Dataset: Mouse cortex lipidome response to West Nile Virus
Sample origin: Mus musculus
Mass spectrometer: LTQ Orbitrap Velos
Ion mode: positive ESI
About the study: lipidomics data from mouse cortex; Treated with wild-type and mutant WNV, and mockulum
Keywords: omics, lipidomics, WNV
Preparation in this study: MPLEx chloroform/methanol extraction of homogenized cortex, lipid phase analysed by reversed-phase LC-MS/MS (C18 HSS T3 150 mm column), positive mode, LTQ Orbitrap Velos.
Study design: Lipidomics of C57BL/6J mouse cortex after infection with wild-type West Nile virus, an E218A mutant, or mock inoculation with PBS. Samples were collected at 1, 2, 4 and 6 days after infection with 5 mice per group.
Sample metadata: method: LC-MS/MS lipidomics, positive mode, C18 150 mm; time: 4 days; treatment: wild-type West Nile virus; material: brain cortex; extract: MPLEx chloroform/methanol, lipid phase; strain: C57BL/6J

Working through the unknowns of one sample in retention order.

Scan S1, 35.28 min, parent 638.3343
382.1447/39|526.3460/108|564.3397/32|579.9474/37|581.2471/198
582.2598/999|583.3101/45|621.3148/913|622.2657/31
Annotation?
Tentative composition C33H54NO7P2+. This ion alone may not settle the call. Much of the strong signal is not assigned to this ion.

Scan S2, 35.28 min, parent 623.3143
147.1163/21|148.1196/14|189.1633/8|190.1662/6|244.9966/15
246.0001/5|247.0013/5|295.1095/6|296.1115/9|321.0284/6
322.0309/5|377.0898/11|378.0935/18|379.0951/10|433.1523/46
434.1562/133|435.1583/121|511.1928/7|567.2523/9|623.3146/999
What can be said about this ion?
Tentative composition C33H51O7P2+. What was isolated is the M+2 isotope of that ion.

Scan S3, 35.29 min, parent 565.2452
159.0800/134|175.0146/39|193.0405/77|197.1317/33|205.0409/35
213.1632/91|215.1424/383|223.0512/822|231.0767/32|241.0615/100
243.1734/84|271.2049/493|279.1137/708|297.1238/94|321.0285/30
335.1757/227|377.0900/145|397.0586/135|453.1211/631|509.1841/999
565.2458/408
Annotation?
Tentative composition C29H43O7P2+.
Peak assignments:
- 565.2458: precursor
- 509.1841: C25H35O7P2+ (loss of C4H8)
- 453.1211: C21H27O7P2+
- 397.0586: C17H19O7P2+
- 377.0900: C15H23O7P2+
- 335.1757: C19H28O3P+
- 297.1238: C15H22O4P+
- 279.1137: C15H20O3P+
- 271.2049: C19H27O+
- 243.1734: C17H23O+
- 241.0615: C11H14O4P+
- 223.0512: C11H12O3P+
- 215.1424: C15H19O+
- 213.1632: C16H21+
- 159.0800: C11H11O+

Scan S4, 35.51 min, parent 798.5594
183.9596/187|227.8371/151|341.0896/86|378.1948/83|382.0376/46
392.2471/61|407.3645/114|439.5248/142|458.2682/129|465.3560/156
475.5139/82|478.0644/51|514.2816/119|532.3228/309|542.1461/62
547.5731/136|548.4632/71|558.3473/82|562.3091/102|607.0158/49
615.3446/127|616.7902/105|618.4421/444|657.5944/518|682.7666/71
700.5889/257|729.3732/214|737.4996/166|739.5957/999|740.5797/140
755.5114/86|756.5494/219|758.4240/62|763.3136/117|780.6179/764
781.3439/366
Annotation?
Tentative composition C44H81NO9P+. A better scan would help confirm this.

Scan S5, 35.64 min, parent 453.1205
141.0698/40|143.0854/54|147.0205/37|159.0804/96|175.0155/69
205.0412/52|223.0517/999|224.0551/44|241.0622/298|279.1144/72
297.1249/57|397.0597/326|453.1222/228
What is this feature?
Precursor loses C4H8 to 397.0597. By mass alone: 143.0854 C11H11+.

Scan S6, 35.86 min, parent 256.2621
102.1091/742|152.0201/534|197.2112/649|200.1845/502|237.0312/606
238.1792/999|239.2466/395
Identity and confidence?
Tentative composition C16H34NO+.

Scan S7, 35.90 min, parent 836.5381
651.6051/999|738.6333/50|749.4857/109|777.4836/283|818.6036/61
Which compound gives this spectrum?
Ion formula C46H79NO10P+; adduct and structure open. Class: Glycerophospholipids. A better scan would help confirm this.
Peak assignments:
- 651.6051: C45H79O2+

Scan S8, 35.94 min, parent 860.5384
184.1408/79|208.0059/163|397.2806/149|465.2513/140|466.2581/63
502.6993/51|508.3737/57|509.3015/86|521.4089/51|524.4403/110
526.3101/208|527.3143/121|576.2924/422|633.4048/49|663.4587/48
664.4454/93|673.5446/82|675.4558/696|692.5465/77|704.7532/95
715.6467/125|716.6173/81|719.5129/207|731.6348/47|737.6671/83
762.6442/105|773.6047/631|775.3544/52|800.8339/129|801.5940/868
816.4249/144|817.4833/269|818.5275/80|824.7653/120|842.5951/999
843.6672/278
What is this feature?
Tentative composition C48H79NO10P+. This ion alone may not settle the call.

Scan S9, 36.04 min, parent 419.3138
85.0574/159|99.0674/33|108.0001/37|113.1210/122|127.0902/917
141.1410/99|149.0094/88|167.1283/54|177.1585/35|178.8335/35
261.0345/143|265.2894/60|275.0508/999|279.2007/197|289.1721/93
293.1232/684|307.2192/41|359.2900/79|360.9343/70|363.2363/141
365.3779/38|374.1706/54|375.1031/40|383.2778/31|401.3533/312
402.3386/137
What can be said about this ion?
Tentative composition C26H43O4+. A better scan would help confirm this. Much of the strong signal is not assigned to this ion.

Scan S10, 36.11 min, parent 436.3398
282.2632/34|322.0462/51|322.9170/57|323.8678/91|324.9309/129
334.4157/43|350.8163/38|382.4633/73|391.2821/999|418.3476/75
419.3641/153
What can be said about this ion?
Tentative composition C26H46NO4+.
Chance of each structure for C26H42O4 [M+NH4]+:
- Maxacalcitol, C=C1C(=CC=C2CCCC3(C)C2CCC3C(C)OCCC(C)(C)O)CC(O)CC1O 0.30
- other 0.70
Peak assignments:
- 391.2821: C24H39O4+ (loss of C2H7N)

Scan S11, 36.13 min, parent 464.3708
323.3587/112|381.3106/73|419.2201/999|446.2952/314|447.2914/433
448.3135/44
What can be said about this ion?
Ion formula C28H50NO4+; adduct and structure open. A better scan would help confirm this. Much of the strong signal is not assigned to this ion.

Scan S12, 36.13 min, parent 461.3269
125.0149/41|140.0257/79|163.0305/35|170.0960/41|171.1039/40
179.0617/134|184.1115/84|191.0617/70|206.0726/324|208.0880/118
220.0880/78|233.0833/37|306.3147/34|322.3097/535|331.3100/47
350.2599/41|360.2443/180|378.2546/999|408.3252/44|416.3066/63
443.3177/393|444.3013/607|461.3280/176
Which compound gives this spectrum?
Precursor loses NH3 to 444.3013, H2O to 443.3177. Formula candidates: C28H46ClN2O+ 0.55. The first would be C28H45ClN2O as [M+H]+. Under C28H46ClN2O+: fragments: 444.3013 C28H43ClNO+, 443.3177 C28H44ClN2+, 416.3066 C27H43ClN+, 378.2546 C23H37ClNO+, 360.2443 C23H35ClN+, 350.2599 C22H37ClN+, 331.3100 C22H39N2+, 322.3097 C21H40NO+, 220.0880 C13H15ClN+, 208.0880 C12H15ClN+, 206.0726 C12H13ClN+, 191.0617 C12H12Cl+, 184.1115 C13H14N+, 179.0617 C11H12Cl+, 170.0960 C12H12N+, 140.0257 C7H7ClN+, 125.0149 C7H6Cl+.

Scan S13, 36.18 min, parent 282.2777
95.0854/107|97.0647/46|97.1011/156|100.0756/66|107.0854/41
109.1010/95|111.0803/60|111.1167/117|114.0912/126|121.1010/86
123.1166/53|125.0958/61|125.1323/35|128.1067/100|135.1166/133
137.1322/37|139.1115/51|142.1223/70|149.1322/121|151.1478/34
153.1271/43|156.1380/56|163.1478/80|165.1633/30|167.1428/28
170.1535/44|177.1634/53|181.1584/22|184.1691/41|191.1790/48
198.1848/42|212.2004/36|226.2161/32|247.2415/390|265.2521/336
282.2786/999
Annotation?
A weak lead: FA 18:1 amide, C18H35NO, [M+H]+.
Peak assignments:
- 282.2786: precursor
- 265.2521: C18H33O+ (loss of NH3)
- 247.2415: C18H31+ (loss of H2O + NH3)
- 226.2161: C14H28NO+ (loss of C4H8)
- 212.2004: C13H26NO+ (loss of C5H10)
- 198.1848: C12H24NO+ (loss of C6H12)
- 184.1691: C11H22NO+ (loss of C7H14)
- 181.1584: C12H21O+
- 170.1535: C10H20NO+
- 167.1428: C11H19O+
- 165.1633: C12H21+
- 156.1380: C9H18NO+
- 153.1271: C10H17O+
- 151.1478: C11H19+
- 149.1322: C11H17+
- 142.1223: C8H16NO+
- 139.1115: C9H15O+
- 137.1322: C10H17+
- 135.1166: C10H15+
- 128.1067: C7H14NO+
- 125.1323: C9H17+
- 125.0958: C8H13O+
- 123.1166: C9H15+
- 121.1010: C9H13+
- 114.0912: C6H12NO+
- 111.1167: C8H15+
- 111.0803: C7H11O+
- 109.1010: C8H13+
- 107.0854: C8H11+
- 100.0756: C5H10NO+
- 97.1011: C7H13+
- 97.0647: C6H9O+
- 95.0854: C7H11+

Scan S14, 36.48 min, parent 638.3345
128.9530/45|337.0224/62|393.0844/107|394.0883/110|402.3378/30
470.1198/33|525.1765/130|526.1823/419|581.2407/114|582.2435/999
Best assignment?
Tentative composition C33H54NO7P2+. This ion alone may not settle the call. Much of the strong signal is not assigned to this ion.

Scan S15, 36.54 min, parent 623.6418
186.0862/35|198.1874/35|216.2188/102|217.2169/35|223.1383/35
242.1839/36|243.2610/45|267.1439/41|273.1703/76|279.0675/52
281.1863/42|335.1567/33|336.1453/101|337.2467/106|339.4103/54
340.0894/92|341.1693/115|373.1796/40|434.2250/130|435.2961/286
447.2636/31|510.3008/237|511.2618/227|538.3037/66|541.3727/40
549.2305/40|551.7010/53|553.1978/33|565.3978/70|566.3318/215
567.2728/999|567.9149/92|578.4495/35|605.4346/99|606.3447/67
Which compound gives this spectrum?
Tentative composition C40H83N2O2+. A better scan would help confirm this.

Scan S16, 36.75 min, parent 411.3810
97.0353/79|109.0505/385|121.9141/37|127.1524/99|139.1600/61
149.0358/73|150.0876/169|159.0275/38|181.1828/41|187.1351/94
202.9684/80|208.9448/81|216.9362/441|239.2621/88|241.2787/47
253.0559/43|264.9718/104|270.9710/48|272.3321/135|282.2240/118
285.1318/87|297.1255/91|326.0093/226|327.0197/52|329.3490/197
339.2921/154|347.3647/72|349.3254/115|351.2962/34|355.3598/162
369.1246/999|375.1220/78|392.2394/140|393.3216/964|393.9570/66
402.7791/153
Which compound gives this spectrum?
Tentative composition C26H51O3+. A better scan would help confirm this. Much of the strong signal is not assigned to this ion.
